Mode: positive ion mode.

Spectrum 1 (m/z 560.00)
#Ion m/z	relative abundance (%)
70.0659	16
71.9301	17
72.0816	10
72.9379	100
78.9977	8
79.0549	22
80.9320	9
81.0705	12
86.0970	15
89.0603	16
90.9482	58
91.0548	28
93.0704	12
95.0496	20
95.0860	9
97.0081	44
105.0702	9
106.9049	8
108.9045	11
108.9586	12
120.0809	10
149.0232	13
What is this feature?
Reads as inorganic or metal-containing ion. This scan alone may not settle the call. (p = 0.78). Eluted at 14.7 min.

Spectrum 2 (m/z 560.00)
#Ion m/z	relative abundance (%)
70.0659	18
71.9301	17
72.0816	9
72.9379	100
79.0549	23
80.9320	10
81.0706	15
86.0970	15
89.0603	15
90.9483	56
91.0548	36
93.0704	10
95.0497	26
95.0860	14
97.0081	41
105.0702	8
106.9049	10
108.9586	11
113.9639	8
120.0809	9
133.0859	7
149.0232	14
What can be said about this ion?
Reads as inorganic or metal-containing ion. This scan alone may not settle the call. (p = 0.78). Eluted at 14.7 min.

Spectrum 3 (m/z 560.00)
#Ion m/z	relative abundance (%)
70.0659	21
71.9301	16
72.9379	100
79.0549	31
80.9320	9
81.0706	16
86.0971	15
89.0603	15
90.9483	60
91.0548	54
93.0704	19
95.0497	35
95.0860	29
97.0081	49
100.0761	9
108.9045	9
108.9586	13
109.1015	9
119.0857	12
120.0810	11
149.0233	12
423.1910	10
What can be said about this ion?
Reads as inorganic or metal-containing ion. This scan alone may not settle the call. (p = 0.78). Eluted at 14.7 min.

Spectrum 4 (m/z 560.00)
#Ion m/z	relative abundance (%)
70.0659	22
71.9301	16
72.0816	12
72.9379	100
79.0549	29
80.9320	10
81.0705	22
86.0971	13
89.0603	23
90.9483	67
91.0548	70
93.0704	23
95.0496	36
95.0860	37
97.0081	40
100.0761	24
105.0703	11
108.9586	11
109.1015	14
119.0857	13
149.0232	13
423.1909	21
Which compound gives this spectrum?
Reads as inorganic or metal-containing ion. This scan alone may not settle the call. (p = 0.78). Eluted at 14.7 min.

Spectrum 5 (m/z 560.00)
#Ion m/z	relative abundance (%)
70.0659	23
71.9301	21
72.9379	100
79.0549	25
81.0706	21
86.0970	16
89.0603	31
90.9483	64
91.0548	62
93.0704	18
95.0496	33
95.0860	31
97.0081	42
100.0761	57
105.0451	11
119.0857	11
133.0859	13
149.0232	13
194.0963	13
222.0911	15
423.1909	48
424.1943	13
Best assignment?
Reads as inorganic or metal-containing ion. This scan alone may not settle the call. (p = 0.78). Eluted at 14.7 min.

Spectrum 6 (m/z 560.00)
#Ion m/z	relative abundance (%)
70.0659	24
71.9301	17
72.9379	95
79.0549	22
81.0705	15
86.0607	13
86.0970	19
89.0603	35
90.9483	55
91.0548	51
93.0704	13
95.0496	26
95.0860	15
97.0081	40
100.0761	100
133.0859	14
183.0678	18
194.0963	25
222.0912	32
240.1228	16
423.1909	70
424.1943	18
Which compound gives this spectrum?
Reads as inorganic or metal-containing ion. This scan alone may not settle the call. (p = 0.78). Eluted at 14.8 min.

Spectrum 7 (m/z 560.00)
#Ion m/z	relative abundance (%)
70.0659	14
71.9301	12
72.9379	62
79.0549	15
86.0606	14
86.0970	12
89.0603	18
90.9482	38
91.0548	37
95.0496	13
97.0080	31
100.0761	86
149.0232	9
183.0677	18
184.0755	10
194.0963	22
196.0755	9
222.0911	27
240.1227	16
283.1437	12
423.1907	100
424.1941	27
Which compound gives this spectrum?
Reads as inorganic or metal-containing ion. This scan alone may not settle the call. (p = 0.78). Eluted at 14.8 min.

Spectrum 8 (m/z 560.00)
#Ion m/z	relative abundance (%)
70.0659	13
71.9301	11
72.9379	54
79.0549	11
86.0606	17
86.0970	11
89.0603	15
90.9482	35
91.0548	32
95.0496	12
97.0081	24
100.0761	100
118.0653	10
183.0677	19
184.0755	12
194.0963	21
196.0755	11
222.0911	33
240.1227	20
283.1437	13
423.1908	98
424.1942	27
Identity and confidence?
Reads as inorganic or metal-containing ion. This scan alone may not settle the call. (p = 0.78). Eluted at 14.8 min.

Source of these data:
Mass spectrometer: Q Exactive
Material: sewage sludge
Dataset: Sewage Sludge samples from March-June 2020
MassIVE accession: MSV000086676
